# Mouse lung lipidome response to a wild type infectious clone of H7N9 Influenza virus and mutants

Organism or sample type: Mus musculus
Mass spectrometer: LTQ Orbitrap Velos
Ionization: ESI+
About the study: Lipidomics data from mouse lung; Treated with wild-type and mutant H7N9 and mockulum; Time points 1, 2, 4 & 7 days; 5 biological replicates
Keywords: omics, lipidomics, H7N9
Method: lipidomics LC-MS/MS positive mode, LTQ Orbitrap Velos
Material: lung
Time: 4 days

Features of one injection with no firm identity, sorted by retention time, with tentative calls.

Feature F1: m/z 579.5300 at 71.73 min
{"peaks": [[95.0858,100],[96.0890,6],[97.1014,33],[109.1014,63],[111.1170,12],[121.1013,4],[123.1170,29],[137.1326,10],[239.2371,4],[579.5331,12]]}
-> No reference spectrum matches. No formula scored well. Low-mass fragments fit 137.1326 C10H17+, 123.1170 C9H15+, 111.1170 C8H15+, 109.1014 C8H13+, 97.1014 C7H13+, 95.0858 C7H11+.

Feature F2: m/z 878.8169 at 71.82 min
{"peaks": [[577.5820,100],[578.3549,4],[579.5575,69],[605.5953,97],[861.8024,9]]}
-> Best ion formula, uncertain: C55H108NO6+. A better scan would help confirm this. Estimated probability 0.78.

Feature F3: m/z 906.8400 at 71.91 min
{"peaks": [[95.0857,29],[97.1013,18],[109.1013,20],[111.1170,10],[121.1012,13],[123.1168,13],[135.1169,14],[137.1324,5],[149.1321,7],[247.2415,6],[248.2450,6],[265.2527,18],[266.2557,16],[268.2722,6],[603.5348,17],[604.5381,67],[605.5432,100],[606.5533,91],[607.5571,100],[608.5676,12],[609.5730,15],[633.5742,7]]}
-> Best ion formula, uncertain: C57H110NO6+. The selected precursor is its M+2 isotope peak.

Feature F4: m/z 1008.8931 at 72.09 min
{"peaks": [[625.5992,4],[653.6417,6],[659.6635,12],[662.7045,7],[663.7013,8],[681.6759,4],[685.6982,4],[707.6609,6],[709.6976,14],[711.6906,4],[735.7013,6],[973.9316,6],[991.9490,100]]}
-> Best ion formula, uncertain: C65H118NO6+. Much of the strong signal is not assigned to this ion.

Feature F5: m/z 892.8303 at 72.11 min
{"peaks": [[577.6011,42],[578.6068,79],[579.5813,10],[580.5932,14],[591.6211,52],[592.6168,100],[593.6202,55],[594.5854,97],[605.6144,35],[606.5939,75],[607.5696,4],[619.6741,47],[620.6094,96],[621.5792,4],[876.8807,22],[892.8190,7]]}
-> The ion is C56H110NO6+. Likely class: Glycerolipids. A better scan would help confirm this. Estimated probability 0.97.
Peak formulas, by exact mass: 619.6741: C43H87O+; 607.5696: C39H75O4+; 594.5854: C38H76NO3+

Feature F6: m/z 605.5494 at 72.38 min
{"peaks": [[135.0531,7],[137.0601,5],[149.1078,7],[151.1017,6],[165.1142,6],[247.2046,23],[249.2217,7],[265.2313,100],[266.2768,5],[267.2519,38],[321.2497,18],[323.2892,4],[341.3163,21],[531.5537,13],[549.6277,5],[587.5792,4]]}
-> The ion is C39H73O4+. A better scan would help confirm this.

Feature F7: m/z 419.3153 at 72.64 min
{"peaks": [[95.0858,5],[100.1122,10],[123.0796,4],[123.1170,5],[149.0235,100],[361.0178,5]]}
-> Likely formula C26H42O4 ([M+H]+, ion C26H43O4+). Likely class: Benzene and substituted derivatives. Estimated probability 0.77.
Ranked candidates for C26H42O4 [M+H]+: Diisononyl phthalate, CC(C)CCCCCCOC(=O)c1ccccc1C(=O)OCCCCCCC(C)C: 9%; Octyl decyl phthalate, CCCCCCCCCCOC(=O)c1ccccc1C(=O)OCCCCCCCC: 6%; 1-O-dodecyl 2-O-(4-methylpentyl) benzene-1,2-dicarboxylate, CCCCCCCCCCCCOC(=O)c1ccccc1C(=O)OCCCC(C)C: 4%; Dinonyl phthalate, CCCCCCCCCOC(=O)c1ccccc1C(=O)OCCCCCCCCC: 4%; Di(2-nonyl) phthalate, CCCCCCCC(C)OC(=O)c1ccccc1C(=O)OC(C)CCCCCCC: 3%; none of these: 74%
Peak formulas, by exact mass: 149.0235: C8H5O3+; 123.1170: C9H15+; 95.0858: C7H11+

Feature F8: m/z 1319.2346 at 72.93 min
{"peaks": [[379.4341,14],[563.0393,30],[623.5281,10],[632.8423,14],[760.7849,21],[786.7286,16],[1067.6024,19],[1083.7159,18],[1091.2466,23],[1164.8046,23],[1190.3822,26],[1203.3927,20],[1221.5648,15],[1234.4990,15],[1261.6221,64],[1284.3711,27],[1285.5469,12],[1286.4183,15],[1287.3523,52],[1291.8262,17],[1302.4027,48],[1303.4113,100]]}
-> Best ion formula, uncertain: C90H160NO4+. This ion alone may not settle the call. Much of the strong signal is not assigned to this ion.

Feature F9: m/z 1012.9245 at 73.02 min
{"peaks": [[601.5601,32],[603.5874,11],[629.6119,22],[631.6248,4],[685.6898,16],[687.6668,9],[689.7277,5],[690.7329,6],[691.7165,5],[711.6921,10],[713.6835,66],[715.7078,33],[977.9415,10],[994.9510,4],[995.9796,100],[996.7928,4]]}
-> Best ion formula, uncertain: C65H122NO6+.

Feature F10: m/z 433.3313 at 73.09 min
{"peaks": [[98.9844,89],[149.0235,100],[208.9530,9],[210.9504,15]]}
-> Best ion formula, uncertain: C27H45O4+. Much of the strong signal is not assigned to this ion.

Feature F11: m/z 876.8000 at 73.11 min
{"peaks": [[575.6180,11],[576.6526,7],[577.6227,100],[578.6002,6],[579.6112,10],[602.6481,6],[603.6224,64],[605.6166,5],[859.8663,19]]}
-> The ion is C55H106NO6+. A better scan would help confirm this.

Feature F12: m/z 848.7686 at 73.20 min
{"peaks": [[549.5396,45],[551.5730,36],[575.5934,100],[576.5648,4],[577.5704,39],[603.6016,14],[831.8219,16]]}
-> The ion is C53H102NO6+. A better scan would help confirm this.

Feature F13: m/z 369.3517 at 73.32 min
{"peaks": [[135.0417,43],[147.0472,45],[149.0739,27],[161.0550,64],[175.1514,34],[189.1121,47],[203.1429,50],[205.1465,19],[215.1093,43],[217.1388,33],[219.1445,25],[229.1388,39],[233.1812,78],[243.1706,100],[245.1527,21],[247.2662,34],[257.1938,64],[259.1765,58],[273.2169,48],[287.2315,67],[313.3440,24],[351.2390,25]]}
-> The ion is C27H45+. A better scan would help confirm this. Much of the strong signal is not assigned to this ion.

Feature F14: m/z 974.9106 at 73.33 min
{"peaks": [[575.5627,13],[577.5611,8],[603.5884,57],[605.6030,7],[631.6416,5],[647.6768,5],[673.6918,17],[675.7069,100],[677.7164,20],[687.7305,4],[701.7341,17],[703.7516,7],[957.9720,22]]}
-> Best ion formula, uncertain: C62H120NO6+.

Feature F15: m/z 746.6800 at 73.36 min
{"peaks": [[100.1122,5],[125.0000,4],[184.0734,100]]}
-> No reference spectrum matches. Formula candidates: C44H93NO5P+ (62% of fragment height). Low-mass fragments fit 100.1122 C6H14N+.

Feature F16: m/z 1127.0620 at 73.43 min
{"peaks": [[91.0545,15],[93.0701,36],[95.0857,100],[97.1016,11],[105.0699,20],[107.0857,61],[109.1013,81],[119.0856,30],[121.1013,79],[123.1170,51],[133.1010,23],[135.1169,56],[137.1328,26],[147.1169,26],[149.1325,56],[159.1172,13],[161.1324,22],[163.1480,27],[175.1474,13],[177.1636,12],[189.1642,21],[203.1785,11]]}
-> Best ion formula, uncertain: C80H136NO+. Estimated probability 0.62.
Ranked candidates for C80H132O [M+NH4]+: Dolichol-16, CC(C)=CCCC(C)=CCCC(C)=CCCC(C)=CCCC(C)=CCCC(C)=CCCC(C)=CCCC(C)=CCCC(C)=CCCC(C)=CCCC(C)=CCCC(C)=CCCC(C)=CCCC(C)=CCCC(C)=CCCC(C)CCO: 29%; none of these: 71%
Peak formulas, by exact mass: 189.1642: C14H21+; 177.1636: C13H21+; 163.1480: C12H19+; 161.1324: C12H17+; 159.1172: C12H15+; 149.1325: C11H17+; 147.1169: C11H15+; 137.1328: C10H17+; 135.1169: C10H15+; 133.1010: C10H13+; 123.1170: C9H15+; 121.1013: C9H13+; 119.0856: C9H11+; 109.1013: C8H13+; 107.0857: C8H11+; 105.0699: C8H9+; 97.1016: C7H13+; 95.0857: C7H11+; 93.0701: C7H9+; 91.0545: C7H7+

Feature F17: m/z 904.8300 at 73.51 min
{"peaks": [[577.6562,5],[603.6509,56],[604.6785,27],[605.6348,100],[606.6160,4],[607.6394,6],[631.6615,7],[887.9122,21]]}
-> The ion is C57H110NO6+. A better scan would help confirm this.

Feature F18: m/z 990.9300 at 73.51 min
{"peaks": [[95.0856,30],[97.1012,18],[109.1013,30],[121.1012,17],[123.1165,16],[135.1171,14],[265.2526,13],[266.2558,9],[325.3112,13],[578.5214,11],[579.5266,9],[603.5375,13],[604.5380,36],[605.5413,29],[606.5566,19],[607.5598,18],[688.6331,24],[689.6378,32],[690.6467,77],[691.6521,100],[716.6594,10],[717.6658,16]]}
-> Best ion formula, uncertain: C63H122NO6+. The selected precursor is its M+2 isotope peak.

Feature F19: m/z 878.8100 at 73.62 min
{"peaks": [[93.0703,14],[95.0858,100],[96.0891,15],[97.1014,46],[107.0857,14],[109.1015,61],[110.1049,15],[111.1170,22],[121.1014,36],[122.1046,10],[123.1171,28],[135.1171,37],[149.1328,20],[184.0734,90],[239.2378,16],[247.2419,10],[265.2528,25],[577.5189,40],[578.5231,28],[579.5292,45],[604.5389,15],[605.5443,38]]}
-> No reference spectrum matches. No formula scored well. Low-mass fragments fit 149.1328 C11H17+, 135.1171 C10H15+, 123.1171 C9H15+, 121.1014 C9H13+, 111.1170 C8H15+, 109.1015 C8H13+, 107.0857 C8H11+, 97.1014 C7H13+, 95.0858 C7H11+, 93.0703 C7H9+.

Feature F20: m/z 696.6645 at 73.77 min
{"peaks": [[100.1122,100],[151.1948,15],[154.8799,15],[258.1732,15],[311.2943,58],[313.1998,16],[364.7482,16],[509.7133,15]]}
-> Best ion formula, uncertain: C47H86NO2+. Estimated probability 0.77.
Peak formulas, by exact mass: 311.2943: C20H39O2+

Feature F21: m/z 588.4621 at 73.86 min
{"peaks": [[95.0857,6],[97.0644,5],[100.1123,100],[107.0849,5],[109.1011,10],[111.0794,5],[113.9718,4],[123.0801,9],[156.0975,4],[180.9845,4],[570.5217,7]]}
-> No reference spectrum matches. No formula scored well. Low-mass fragments fit 109.1011 C8H13+, 100.1123 C6H14N+, 95.0857 C7H11+.

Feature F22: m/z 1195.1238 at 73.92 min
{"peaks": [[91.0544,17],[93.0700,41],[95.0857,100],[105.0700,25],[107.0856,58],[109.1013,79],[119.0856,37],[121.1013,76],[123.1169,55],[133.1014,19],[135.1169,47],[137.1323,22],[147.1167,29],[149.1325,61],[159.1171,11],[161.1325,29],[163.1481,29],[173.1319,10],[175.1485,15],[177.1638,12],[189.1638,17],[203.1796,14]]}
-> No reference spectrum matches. No formula scored well. Low-mass fragments fit 173.1319 C13H17+, 163.1481 C12H19+, 161.1325 C12H17+, 159.1171 C12H15+, 149.1325 C11H17+, 147.1167 C11H15+, 137.1323 C10H17+, 135.1169 C10H15+, 133.1014 C10H13+, 123.1169 C9H15+, 121.1013 C9H13+, 119.0856 C9H11+, 109.1013 C8H13+, 107.0856 C8H11+, 105.0700 C8H9+, 95.0857 C7H11+, 93.0700 C7H9+, 91.0544 C7H7+. Often a marker: 91.0544 (benzyl or tropylium); isomers are possible.
